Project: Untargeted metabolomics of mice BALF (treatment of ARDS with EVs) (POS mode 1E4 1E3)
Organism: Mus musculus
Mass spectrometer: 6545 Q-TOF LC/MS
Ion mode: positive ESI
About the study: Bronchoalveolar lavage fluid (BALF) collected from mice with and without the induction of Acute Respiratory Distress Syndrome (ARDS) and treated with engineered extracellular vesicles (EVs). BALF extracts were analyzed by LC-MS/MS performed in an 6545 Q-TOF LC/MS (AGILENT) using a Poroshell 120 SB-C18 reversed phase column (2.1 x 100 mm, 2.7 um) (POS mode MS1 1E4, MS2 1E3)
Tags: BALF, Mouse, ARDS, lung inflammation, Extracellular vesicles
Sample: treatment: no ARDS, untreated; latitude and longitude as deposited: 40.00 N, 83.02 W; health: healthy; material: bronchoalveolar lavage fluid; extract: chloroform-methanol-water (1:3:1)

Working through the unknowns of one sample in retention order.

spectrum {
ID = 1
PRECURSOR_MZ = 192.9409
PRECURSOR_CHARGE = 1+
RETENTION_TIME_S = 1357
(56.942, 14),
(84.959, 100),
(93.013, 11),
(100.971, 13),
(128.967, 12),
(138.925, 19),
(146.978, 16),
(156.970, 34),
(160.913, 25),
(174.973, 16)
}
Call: Reads as inorganic or metal-containing ion.

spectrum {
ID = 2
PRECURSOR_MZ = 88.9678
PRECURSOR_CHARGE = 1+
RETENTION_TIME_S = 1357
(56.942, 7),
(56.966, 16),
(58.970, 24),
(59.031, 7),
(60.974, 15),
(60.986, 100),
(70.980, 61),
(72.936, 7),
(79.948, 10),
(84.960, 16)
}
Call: Reads as inorganic or metal-containing ion.

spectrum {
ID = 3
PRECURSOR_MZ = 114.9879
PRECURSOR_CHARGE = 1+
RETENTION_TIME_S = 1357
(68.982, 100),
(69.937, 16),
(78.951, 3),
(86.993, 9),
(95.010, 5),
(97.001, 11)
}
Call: Reads as inorganic or metal-containing ion.

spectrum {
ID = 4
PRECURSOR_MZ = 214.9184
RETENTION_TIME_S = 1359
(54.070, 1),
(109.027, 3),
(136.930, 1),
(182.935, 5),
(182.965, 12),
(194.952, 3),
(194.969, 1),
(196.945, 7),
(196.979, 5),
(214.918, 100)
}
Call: Reads as inorganic or metal-containing ion.

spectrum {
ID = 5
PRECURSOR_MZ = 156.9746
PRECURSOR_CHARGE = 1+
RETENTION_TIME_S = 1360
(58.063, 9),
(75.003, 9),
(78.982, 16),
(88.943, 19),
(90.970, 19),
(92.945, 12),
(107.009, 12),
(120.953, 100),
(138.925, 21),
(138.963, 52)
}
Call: Reads as inorganic or metal-containing ion.

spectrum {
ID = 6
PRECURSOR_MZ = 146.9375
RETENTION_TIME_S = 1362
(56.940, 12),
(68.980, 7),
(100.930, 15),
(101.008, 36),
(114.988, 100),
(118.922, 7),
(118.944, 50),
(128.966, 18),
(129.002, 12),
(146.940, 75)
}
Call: Reads as inorganic or metal-containing ion.

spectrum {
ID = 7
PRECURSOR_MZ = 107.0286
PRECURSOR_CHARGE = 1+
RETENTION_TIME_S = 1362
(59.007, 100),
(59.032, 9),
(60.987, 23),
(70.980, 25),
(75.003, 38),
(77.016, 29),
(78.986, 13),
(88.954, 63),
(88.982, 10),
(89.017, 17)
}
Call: Losses from the precursor: H2O to 89.017, C2H6O to 60.987.

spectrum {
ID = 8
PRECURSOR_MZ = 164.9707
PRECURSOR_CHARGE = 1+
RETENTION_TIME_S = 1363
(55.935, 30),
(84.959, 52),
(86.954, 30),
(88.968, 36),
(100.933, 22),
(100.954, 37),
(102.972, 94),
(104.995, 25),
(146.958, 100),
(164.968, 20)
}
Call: Reads as inorganic or metal-containing ion.

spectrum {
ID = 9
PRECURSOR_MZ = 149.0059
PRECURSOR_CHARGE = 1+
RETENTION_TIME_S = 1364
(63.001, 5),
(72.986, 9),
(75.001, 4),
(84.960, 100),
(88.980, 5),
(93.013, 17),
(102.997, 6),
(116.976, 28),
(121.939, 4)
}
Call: Reads as inorganic or metal-containing ion.

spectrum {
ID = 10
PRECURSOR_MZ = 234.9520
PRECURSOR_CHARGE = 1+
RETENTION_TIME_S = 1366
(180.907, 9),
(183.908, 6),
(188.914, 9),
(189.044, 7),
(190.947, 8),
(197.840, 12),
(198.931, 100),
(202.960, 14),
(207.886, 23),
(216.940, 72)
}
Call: Reads as inorganic or metal-containing ion.

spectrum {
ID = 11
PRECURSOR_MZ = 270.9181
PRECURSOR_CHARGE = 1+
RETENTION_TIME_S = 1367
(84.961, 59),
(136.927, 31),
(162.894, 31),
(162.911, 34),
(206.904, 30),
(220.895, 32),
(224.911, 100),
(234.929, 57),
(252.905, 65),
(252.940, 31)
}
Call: Reads as inorganic or metal-containing ion.

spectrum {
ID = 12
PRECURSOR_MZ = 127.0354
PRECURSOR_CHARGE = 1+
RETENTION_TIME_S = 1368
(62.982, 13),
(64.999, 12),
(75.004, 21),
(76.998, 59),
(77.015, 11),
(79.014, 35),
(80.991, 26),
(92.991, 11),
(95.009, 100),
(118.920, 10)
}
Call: Probably not a sample metabolite as such: magnesium adduct ion, MgC3H7N2O2+.

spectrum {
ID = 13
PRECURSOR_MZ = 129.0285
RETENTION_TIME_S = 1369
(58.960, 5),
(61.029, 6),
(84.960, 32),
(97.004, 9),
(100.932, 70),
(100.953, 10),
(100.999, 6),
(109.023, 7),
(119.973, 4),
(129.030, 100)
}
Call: Reads as inorganic or metal-containing ion.

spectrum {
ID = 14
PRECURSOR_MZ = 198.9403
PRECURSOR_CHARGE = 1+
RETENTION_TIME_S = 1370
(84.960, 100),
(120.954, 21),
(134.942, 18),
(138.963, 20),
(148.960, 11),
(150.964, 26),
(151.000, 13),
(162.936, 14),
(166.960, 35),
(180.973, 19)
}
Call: Reads as inorganic or metal-containing ion.

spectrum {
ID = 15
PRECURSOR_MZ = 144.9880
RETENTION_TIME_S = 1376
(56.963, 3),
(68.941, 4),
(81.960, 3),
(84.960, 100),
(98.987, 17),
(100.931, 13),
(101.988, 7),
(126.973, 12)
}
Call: Reads as inorganic or metal-containing ion.

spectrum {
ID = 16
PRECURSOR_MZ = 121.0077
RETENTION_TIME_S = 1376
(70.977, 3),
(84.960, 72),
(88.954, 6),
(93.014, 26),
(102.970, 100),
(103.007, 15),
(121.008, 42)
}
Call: Reads as inorganic or metal-containing ion.

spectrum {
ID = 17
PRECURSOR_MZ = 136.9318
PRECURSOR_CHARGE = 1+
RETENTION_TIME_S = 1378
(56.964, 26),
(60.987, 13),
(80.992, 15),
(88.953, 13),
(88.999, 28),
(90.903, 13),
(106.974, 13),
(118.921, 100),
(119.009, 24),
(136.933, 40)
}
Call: Reads as inorganic or metal-containing ion.

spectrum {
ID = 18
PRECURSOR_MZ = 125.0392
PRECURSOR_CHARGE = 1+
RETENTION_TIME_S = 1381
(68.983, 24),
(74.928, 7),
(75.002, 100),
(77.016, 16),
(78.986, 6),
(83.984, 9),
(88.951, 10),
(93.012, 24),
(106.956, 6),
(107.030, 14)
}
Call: Probably not a sample metabolite as such: aluminium adduct ion, AlC2H10O4+.

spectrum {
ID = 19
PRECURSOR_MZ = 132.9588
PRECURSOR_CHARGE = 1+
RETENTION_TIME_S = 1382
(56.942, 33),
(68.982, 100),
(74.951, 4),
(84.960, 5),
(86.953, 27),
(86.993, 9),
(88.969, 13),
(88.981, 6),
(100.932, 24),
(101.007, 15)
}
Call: Reads as inorganic or metal-containing ion.

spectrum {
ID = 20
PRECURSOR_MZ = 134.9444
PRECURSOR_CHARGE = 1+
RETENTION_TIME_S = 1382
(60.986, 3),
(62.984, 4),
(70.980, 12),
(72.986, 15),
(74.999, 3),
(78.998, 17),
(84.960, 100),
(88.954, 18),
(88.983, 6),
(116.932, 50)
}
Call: Reads as inorganic or metal-containing ion.

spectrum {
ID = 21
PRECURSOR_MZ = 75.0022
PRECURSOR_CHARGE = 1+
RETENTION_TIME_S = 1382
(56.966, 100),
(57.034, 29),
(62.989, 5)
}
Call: Reads as inorganic or metal-containing ion. A better scan would help confirm this.

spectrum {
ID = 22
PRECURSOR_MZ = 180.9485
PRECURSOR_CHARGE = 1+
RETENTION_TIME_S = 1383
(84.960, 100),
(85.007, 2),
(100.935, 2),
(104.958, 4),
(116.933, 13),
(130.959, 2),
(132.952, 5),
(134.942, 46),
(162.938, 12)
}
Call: Reads as inorganic or metal-containing ion.

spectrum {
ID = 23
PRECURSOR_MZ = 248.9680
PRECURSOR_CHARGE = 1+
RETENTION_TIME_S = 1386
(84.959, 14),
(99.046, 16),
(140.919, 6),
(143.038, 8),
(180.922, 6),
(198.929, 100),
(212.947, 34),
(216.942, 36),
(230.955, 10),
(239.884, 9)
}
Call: Reads as inorganic or metal-containing ion.

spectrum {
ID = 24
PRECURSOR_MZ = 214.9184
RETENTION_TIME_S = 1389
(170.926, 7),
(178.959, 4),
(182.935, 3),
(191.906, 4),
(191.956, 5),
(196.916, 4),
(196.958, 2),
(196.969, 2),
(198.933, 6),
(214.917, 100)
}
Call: Reads as inorganic or metal-containing ion.

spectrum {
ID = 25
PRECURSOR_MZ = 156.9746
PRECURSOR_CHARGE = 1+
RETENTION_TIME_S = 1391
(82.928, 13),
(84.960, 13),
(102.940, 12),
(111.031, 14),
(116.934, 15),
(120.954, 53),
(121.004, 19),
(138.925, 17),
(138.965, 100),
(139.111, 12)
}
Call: Reads as inorganic or metal-containing ion. A better scan would help confirm this.

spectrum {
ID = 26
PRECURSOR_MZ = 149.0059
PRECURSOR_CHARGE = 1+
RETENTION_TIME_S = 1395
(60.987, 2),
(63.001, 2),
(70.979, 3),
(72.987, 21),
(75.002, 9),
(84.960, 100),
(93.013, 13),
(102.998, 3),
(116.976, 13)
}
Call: Reads as inorganic or metal-containing ion.

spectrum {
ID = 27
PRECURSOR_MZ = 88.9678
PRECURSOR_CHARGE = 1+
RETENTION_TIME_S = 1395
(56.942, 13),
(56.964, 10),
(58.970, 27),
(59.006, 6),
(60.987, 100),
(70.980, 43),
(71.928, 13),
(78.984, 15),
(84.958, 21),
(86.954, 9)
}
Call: Reads as inorganic or metal-containing ion.

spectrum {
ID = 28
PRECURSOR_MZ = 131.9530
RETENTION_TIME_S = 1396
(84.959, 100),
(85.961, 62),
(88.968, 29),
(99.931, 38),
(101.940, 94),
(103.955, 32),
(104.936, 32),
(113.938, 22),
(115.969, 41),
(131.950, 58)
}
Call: Reads as inorganic or metal-containing ion.

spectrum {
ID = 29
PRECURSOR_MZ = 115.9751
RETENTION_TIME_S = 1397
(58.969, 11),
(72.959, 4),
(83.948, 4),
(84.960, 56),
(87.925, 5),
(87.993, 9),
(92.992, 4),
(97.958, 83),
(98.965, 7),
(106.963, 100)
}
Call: Reads as inorganic or metal-containing ion.

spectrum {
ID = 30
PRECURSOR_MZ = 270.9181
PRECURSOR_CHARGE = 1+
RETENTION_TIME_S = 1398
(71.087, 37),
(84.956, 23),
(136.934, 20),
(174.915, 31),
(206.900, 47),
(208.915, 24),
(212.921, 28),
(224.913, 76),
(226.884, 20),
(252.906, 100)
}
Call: Reads as inorganic or metal-containing ion.

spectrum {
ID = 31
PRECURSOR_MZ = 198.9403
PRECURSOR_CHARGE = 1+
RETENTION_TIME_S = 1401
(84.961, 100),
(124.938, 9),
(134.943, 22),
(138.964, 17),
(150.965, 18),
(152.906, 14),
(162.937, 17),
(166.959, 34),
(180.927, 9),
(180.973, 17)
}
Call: Reads as inorganic or metal-containing ion.

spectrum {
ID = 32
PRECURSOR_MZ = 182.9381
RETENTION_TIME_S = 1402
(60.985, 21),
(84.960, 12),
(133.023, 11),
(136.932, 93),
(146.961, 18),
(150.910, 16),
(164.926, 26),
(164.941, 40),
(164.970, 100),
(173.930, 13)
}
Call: Reads as inorganic or metal-containing ion.

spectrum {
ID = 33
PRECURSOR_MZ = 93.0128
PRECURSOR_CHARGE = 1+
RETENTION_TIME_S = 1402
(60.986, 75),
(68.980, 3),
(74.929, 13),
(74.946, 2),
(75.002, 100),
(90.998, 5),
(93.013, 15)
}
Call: Ion CH5N2OS+, likely [M+H]+ of CH4N2OS; structure open.
Ranked candidates for CH4N2OS [M+H]+: hydroxythiourea, NC(=S)NO: 11%; diazenyl-methyl-oxidosulfanium, C[S+]([O-])N=N: 7%; hydroxy (1E)-N-aminomethanimidothioate, NN=CSO: 4%; hydroxy carbamimidothioate, N=C(N)SO: 3%; methoxysulfanyldiazene, COSN=N: 3%; none of these: 72%

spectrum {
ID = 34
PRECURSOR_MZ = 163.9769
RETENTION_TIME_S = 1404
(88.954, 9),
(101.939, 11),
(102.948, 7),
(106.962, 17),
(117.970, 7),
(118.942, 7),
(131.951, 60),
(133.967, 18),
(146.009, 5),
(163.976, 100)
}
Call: Reads as inorganic or metal-containing ion.
